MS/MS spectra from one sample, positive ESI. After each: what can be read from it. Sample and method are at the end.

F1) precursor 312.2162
312.216	999	precursor
85.028	477	C4H5O2+
253.146	148
310.202	144
151.111	52	C10H15O+ (C7H15NO3 lost)
157.049	52	C7H9O4+ (C10H21N lost)
107.083	43
254.145	43
169.124	34
81.069	33	C6H9+
86.030	28
144.102	25	C7H14NO2+ (C10H16O2 lost)
251.129	23
131.029	15
109.094	15
129.868	15
167.105	14
297.075	14
97.098	12
208.116	12
121.094	11
105.054	11
130.094	11
281.177	11
88.037	11
123.114	11
191.150	10
254.177	10
Annotation: Composition C17H30NO4+; not identified further. A better scan would help confirm this. Confidence 0.95. Observed at 4.0 min.

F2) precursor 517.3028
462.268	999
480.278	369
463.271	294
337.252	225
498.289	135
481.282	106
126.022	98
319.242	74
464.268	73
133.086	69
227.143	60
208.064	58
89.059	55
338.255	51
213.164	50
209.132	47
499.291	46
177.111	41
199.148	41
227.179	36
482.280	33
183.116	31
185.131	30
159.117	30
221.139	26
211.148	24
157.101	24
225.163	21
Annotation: Fragments with one fitting formula: 133.086 C6H13O3+, 89.059 C4H9O2+. Ranked ion formulas (unconfirmed): C32H41N2O4+, score 0.11. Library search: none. Observed at 4.0 min.

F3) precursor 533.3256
133.085	999
89.059	857
462.268	779	C26H40NO4S+ (H9NO3 lost)
177.112	552
516.299	390	C26H46NO7S+ (NH3 lost)
498.290	339
199.128	318
337.252	259
480.280	253
155.098	230
221.139	220
124.082	216
463.273	213
102.067	211
168.106	179
126.020	135
131.070	131	C6H11O3+
80.054	128
265.166	119	C15H23NO3+•
87.043	110	C4H7O2+
319.239	96
146.095	96	C10H12N+
188.103	94
464.263	93
157.101	91	C12H13+
227.144	88	C16H19O+
481.284	86
103.038	85	C4H7O3+
Annotation: [M+NH4]+ of C26H45NO7S; a weak lead is Taurocholic acid, CC(CCC(=O)NCCS(=O)(=O)O)C1CCC2C3C(O)CC4CC(O)CCC4(C)C3CC(O)C12C or something close to it. Class: Steroids and steroid derivatives. Confidence 0.59. Observed at 4.0 min.
Candidates for C26H45NO7S [M+NH4]+, with the chance of each: Taurocholic acid, CC(CCC(=O)NCCS(=O)(=O)O)C1CCC2C3C(O)CC4CC(O)CCC4(C)C3CC(O)C12C, p=11%; taurohyocholic acid, CC(CCC(=O)NCCS(=O)(=O)O)C1CCC2C3C(O)C(O)C4CC(O)CCC4(C)C3CCC12C, p=4%; CC1CC(O)CC2CC(O)C3C(CC(O)C4(C)C(C(C)CCC(=O)NCCS(=O)(=O)O)CCC34)C12, p=4%; none of these, p=81%

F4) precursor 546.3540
546.354	999	precursor
89.059	409
156.076	274	C6H10N3O2+
133.085	262
177.111	218
492.323	192	C30H42N3O3+ (3 H2O lost)
510.332	138	C30H44N3O4+ (2 H2O lost)
87.042	106
155.097	100
528.342	93	C30H46N3O5+ (H2O lost)
221.136	72
337.254	61
199.124	61	C13H15N2+
243.150	52	C15H19N2O+
511.330	51
254.140	46	C16H18N2O+•
446.323	44
102.066	39	C3H8N3O+
131.069	36
124.078	36
529.342	35
166.092	33
157.078	32
146.094	31
80.052	30
443.897	30
534.197	30
129.070	29	C10H9+
Annotation: Ion formula probably C30H48N3O6+. Confidence 0.67. Observed at 4.0 min.
Candidates for C30H47N3O6 [M+H]+, with the chance of each: CC(CCC(=O)O)C1CCC2C3C(O)CC4CC(NC(Cc5cnc[nH]5)C(=O)O)CCC4(C)C3CC(O)C12C, p=11%; His-CA, CC(CCC(=O)NC(Cc1cnc[nH]1)C(=O)O)C1CCC2C3C(O)CC4CC(O)CCC4(C)C3CC(O)C12C, p=4%; none of these, p=85%

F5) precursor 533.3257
462.268	999	C26H40NO4S+ (H9NO3 lost)
498.288	538	C26H44NO6S+ (H2O + NH3 lost)
480.279	499	C26H42NO5S+ (2 H2O + NH3 lost)
516.297	421	C26H46NO7S+ (NH3 lost)
89.059	384
133.085	374
177.112	342
337.253	320
463.269	318
227.141	177	C16H19O+
155.097	156
126.021	155
124.079	153
146.094	126
517.298	123
221.136	121
319.244	108	C21H35S+
499.288	85
481.280	83
338.257	81
533.321	75	precursor
213.165	73
87.042	71
199.128	70
209.131	70
464.266	68	C22H42NO7S+ (C4H7N lost)
208.063	64	C7H14NO4S+
102.066	56
Annotation: [M+NH4]+ of C26H45NO7S; a weak lead is Taurocholic acid, CC(CCC(=O)NCCS(=O)(=O)O)C1CCC2C3C(O)CC4CC(O)CCC4(C)C3CC(O)C12C or something close to it. Class: Steroids and steroid derivatives. Confidence 0.65. Observed at 4.1 min.
Candidates for C26H45NO7S [M+NH4]+, with the chance of each: Taurocholic acid, CC(CCC(=O)NCCS(=O)(=O)O)C1CCC2C3C(O)CC4CC(O)CCC4(C)C3CC(O)C12C, p=17%; CC(CCC(=O)NCCS(=O)(=O)O)C1CCC2C3C(O)CC4CC(O)CCC4(C)C3(O)CCC12C, p=9%; CC(CCC(=O)NCCS(=O)(=O)O)C1CCC2C3CC(O)C4CC(O)CCC4(C)C3CC(O)C12C, p=5%; none of these, p=69%

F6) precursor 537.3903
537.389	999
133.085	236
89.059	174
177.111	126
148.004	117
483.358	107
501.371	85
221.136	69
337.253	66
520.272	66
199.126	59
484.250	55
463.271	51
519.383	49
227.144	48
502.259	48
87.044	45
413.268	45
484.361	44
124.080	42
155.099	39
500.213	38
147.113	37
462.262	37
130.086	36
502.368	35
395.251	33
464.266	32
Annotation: Ion formula probably C30H53N2O6+. Observed at 4.1 min.

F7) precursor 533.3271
462.266	999	C26H40NO4S+ (H9NO3 lost)
498.292	413
516.301	408
480.280	405
463.269	321
337.252	300
89.059	268
483.359	188
177.112	178
133.085	164
319.248	135	C17H35O5+
209.132	123
501.366	119
126.021	107
499.290	105
147.112	98	C6H15N2O2+
185.130	96
338.256	88
199.144	81	C10H19N2O2+
533.323	79	precursor
130.087	78	C6H12NO2+
517.301	76
519.376	73
227.176	70
481.253	68
124.080	65
464.279	65
227.142	60	C16H19O+
Annotation: [M+NH4]+ of C26H45NO7S; probably Taurocholic acid, CC(CCC(=O)NCCS(=O)(=O)O)C1CCC2C3C(O)CC4CC(O)CCC4(C)C3CC(O)C12C or a near isomer. Class: Steroids and steroid derivatives. A better scan would help confirm this. Confidence 0.75. Observed at 4.1 min.
Candidates for C26H45NO7S [M+NH4]+, with the chance of each: Taurocholic acid, CC(CCC(=O)NCCS(=O)(=O)O)C1CCC2C3C(O)CC4CC(O)CCC4(C)C3CC(O)C12C, p=35%; CC(CCC(=O)NCCS(=O)(=O)O)C1CCC2C3(O)CCC4CC(O)CCC4(C)C3CC(O)C12C, p=7%; CC(CCC(=O)NCCS(=O)(=O)O)C1CCC2C3C(O)CC4CC(O)CCC4(C)C3(O)CCC12C, p=4%; CC1CC(O)CC2CC(O)C3C(CC(O)C4(C)C(C(C)CCC(=O)NCCS(=O)(=O)O)CCC34)C12, p=4%; CC(CCC(=O)NCCS(=O)(=O)O)C1C(O)CC2C3C(O)CC4CC(O)CCC4(C)C3CCC21C, p=3%; none of these, p=47%

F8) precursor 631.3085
631.306	999	precursor
337.252	393	C24H33O+
577.277	273
241.030	218	C8H10NaO7+
430.300	169
89.058	144
133.085	128
613.296	119	C33H42N4NaO6+ (H2O lost)
412.290	117
578.289	106
629.044	99
227.142	93	C16H19O+
595.287	91
144.076	89	C5H10N3O2+
166.090	82
209.136	77	C8H18N4NaO+
338.255	75
448.309	72
629.710	71
213.163	65	C16H21+
177.115	63	C11H15NO+•
188.104	63	C10H15NNaO+
466.316	63
456.251	62
353.198	54
211.145	52
319.242	52	C24H31+
131.068	51
Annotation: Ion formula probably C33H44N4NaO7+. Another ion of the same compound would help confirm this. Confidence 0.74. Observed at 4.1 min.

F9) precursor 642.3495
430.295	999	C26H40NO4+
412.285	918	C26H38NO3+
466.316	644	C26H44NO6+ (C6H8O6 lost)
448.305	438	C26H42NO5+ (C6H10O7 lost)
413.286	290
337.253	279	C24H33O+
431.306	250
133.084	211
89.059	187	C4H9O2+
177.109	166
449.312	144	C26H43NO5+•
467.319	136
624.340	123
606.327	115	C32H48NO10+ (2 H2O lost)
607.337	110
319.239	107
338.259	103	C24H34O+•
227.142	96	C16H19O+
589.328	87
588.315	82	C32H46NO9+ (3 H2O lost)
158.078	77
211.148	77	C16H19+
634.718	77
188.103	68
221.136	68
298.169	62
468.318	62
640.400	62
Annotation: [M+H]+ of C32H51NO12; a weak lead is CC(CCC(=O)NCC(=O)O)C1CCC2C3C(O)CC4CC(OC5OC(C(=O)O)C(O)C(O)C5O)CCC4(C)C3CC(O)C12C or something close to it. Class: Steroids and steroid derivatives. Confidence 0.52. Observed at 4.1 min.
Candidates for C32H51NO12 [M+H]+, with the chance of each: CC(CCC(=O)NCC(=O)O)C1CCC2C3C(O)CC4CC(OC5OC(C(=O)O)C(O)C(O)C5O)CCC4(C)C3CC(O)C12C, p=34%; CC(CCC(=O)NCC(=O)O)C1CCC2C3CCC4CC(OC5OC(C(=O)O)C(O)C(O)C5O)CC(O)C4(C)C3CC(O)C12C, p=8%; none of these, p=58%

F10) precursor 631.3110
133.085	999
89.059	758
631.307	487	precursor
177.114	391
577.280	242
199.125	177
337.258	171
221.138	169
144.077	160	C5H10N3O2+
87.045	156	C4H7O2+
265.167	153	C16H22N2Na+
188.103	148
124.079	132
117.090	130	C6H13O2+
412.289	121
241.027	114
430.293	107
595.283	98
80.053	96
629.373	91
155.100	83
319.242	83	C24H31+
629.026	83
102.066	79	C3H8N3O+
338.254	73
210.116	71
448.305	69
178.118	67
Annotation: Ion formula probably C33H44N4NaO7+. Another ion of the same compound would help confirm this. Confidence 0.76. Observed at 4.1 min.

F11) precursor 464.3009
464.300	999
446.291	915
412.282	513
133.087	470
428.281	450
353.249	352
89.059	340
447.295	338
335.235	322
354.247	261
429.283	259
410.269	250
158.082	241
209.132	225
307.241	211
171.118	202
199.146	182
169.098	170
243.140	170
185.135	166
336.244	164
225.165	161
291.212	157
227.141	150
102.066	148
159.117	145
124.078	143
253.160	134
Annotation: Composition C26H42NO6+; not identified further. Observed at 4.1 min.

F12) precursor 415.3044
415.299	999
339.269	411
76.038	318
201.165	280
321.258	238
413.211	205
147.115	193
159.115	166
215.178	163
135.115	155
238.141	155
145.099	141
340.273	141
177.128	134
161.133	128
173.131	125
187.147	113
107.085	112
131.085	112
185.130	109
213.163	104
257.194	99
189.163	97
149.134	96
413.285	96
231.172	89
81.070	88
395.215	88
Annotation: Fragments with one fitting formula: 161.133 C12H17+, 131.085 C10H11+, 107.085 C8H11+, 81.070 C6H9+, 76.038 C2H6NO2+. Formula: undetermined. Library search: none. Observed at 4.2 min.

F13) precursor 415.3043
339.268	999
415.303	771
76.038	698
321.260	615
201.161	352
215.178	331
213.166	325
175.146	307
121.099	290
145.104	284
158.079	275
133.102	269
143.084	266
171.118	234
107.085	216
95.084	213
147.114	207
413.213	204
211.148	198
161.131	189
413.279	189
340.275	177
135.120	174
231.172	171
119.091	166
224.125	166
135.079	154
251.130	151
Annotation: Fragments with one fitting formula: 161.131 C12H17+, 143.084 C11H11+, 107.085 C8H11+, 76.038 C2H6NO2+. Formula: undetermined. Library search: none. Observed at 4.2 min.

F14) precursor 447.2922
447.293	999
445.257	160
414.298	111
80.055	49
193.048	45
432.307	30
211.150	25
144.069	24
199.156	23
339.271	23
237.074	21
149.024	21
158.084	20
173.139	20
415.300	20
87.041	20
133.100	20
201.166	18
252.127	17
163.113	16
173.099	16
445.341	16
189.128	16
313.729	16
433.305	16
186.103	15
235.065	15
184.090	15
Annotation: Ion formula probably C21H44NaO8+. Another ion of the same compound would help confirm this. Observed at 4.3 min.

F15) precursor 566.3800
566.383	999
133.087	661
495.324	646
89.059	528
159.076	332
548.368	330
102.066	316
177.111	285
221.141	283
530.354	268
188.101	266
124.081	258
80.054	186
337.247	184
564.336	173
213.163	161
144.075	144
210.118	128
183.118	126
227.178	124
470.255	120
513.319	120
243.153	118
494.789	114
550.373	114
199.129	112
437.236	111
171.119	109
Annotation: Precursor loses H2O to 548.368. Fragments with one fitting formula: 159.076 C6H11N2O3+, 89.059 C4H9O2+. Possible markers: 89.059 (polyethylene glycol unit). Formula: undetermined. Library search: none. Observed at 4.3 min.

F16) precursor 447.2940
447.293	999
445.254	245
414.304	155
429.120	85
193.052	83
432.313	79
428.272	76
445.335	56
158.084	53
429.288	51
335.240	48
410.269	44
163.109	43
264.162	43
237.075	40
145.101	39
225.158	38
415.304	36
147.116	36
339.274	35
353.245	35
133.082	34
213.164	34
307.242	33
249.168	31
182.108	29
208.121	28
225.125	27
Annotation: Fragments with one fitting formula: 147.116 C11H15+, 145.101 C11H13+. Formula: undetermined. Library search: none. Observed at 4.3 min.

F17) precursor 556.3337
89.059	999
133.086	935
177.110	799
455.293	691
146.093	659
166.053	590	C5H12NO3S+
456.298	545	C21H46NO7S+ (C8H4 lost)
199.124	414
520.310	412	C29H46NO5S+ (2 H2O lost)
538.320	390	C29H48NO6S+ (H2O lost)
438.299	380	C28H40NO3+ (CH10O4S lost)
556.326	332	precursor
454.285	306	C21H44NO7S+ (C8H6 lost)
502.298	279	C29H44NO4S+ (3 H2O lost)
80.054	263
102.066	231
155.100	218
124.080	215
221.140	199
227.141	197
254.145	197
279.827	197
243.156	178
309.188	162	C18H29O2S+
230.107	159	C18H14+•
554.282	159
166.090	157	C6H16NO2S+
113.062	149
Annotation: Ion formula probably C29H50NO7S+. A better scan would help confirm this. Confidence 0.70. Observed at 4.3 min.

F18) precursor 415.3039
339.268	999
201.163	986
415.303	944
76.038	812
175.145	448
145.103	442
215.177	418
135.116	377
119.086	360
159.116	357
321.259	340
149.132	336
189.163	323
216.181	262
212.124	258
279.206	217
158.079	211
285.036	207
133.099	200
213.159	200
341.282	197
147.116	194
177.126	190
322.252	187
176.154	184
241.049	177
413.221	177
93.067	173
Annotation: Fragments with one fitting formula: 159.116 C12H15+, 149.132 C11H17+, 147.116 C11H15+. Formula: undetermined. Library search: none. Observed at 4.3 min.

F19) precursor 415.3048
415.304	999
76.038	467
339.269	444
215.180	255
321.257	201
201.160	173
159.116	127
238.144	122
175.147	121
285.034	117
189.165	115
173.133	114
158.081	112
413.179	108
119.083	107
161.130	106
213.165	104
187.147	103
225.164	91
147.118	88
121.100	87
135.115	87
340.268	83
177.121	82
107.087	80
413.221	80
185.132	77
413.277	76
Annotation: Fragments with one fitting formula: 173.133 C13H17+, 159.116 C12H15+, 158.081 C7H12NO3+, 121.100 C9H13+, 76.038 C2H6NO2+. Formula: undetermined. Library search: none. Observed at 4.3 min.

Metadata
Organism or sample type: Homo sapiens
MS platform: maXis
Study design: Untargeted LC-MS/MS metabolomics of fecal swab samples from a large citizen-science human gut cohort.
Material: feces
Extract: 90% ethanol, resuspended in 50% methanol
Clinical group: unhealthy (not otherwise specified)
Title: AmericanGut3K dataset
